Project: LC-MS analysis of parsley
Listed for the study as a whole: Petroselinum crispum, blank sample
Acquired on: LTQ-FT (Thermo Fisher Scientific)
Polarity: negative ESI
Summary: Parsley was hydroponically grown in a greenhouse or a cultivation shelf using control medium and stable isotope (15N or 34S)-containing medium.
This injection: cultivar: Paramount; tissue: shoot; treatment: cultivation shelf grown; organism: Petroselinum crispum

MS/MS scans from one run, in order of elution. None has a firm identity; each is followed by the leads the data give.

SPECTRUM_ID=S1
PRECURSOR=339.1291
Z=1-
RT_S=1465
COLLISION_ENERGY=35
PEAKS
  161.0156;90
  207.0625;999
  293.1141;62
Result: Ion formula C13H23O10-; adduct and structure open. This scan alone may not settle the call. Some main peaks are unassigned, so the spectrum may be mixed.

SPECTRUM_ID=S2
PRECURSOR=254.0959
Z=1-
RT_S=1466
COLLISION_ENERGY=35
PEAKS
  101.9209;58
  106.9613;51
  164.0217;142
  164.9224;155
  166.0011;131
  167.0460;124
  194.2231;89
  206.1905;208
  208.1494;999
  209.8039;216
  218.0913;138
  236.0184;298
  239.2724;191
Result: Ion formula probably C9H17O8-. What was isolated is the M+1 isotope of that ion.

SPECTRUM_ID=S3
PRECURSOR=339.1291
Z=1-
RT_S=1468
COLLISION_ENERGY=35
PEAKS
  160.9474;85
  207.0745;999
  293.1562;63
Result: Ion formula C13H23O10-; adduct and structure open. This scan alone may not settle the call. Some main peaks are unassigned, so the spectrum may be mixed.

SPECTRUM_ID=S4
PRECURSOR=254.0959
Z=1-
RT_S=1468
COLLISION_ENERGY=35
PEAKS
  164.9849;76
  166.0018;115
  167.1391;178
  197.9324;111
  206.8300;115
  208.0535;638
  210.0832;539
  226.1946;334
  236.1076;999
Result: Ion formula probably C9H17O8-. What was isolated is the M+1 isotope of that ion.

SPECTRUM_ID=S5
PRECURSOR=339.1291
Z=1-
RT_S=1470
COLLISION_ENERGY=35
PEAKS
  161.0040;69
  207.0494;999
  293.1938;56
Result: Ion formula C13H23O10-; adduct and structure open. This scan alone may not settle the call.

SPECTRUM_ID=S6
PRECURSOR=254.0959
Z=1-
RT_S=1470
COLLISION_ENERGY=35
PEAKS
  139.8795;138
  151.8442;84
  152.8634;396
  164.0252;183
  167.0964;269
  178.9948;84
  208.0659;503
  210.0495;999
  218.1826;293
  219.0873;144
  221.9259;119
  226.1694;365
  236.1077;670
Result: Ion formula probably C9H17O8-. What was isolated is the M+1 isotope of that ion.

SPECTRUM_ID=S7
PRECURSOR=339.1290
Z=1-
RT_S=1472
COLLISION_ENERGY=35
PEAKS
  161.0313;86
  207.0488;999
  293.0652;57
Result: Ion formula C13H23O10-; adduct and structure open. This scan alone may not settle the call. Some main peaks are unassigned, so the spectrum may be mixed.

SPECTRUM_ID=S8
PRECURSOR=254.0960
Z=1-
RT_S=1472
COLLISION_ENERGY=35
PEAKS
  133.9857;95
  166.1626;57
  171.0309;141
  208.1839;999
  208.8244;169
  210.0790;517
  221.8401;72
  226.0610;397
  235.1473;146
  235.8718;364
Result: Ion formula probably C9H17O8-. What was isolated is the M+1 isotope of that ion.

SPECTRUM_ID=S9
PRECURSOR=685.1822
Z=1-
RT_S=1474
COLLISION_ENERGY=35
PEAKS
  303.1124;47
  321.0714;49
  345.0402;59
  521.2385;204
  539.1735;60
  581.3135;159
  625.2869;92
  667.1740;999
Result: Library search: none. Ranked ion formulas (unconfirmed): C30H39O14P2- (score 0.64, explains 77%). If right, neutral C30H40O14P2, [M-H]-. If C30H39O14P2-: fragment formulas: 667.1740 C30H37O13P2-, 539.1735 C29H33O6P2-, 521.2385 C27H37O10-, 303.1124 C10H25O6P2-. Neutral losses: H2O to 667.1740.

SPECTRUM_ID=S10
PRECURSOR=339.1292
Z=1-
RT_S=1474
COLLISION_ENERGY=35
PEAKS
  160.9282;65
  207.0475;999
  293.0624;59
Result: Ion formula C13H23O10-; adduct and structure open. This scan alone may not settle the call. Some main peaks are unassigned, so the spectrum may be mixed.

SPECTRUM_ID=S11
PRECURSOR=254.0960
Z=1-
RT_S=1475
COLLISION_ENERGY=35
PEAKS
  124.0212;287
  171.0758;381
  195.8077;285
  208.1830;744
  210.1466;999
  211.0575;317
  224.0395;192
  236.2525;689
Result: Ion formula probably C9H17O8-. What was isolated is the M+1 isotope of that ion.

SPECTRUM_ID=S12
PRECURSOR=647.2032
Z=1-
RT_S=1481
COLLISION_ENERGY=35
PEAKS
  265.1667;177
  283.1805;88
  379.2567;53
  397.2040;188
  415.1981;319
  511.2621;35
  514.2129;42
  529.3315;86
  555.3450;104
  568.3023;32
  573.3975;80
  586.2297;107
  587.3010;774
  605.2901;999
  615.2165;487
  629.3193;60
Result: Ion formula probably C24H39O20-. This scan alone may not settle the call. Some main peaks are unassigned, so the spectrum may be mixed.

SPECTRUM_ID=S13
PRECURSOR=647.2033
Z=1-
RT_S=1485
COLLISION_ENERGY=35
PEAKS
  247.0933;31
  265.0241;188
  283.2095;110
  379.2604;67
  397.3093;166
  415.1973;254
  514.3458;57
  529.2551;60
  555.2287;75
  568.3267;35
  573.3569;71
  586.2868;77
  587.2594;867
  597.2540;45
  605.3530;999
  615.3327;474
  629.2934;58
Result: Ion formula probably C24H39O20-. This scan alone may not settle the call. Some main peaks are unassigned, so the spectrum may be mixed.

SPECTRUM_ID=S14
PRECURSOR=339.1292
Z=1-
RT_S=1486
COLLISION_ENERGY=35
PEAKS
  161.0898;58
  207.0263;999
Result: Ion formula C13H23O10-; adduct and structure open. This scan alone may not settle the call. Some main peaks are unassigned, so the spectrum may be mixed.

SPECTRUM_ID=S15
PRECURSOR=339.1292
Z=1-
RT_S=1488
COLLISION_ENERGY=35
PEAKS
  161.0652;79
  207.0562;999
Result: Ion formula C13H23O10-; adduct and structure open. This scan alone may not settle the call. Some main peaks are unassigned, so the spectrum may be mixed.
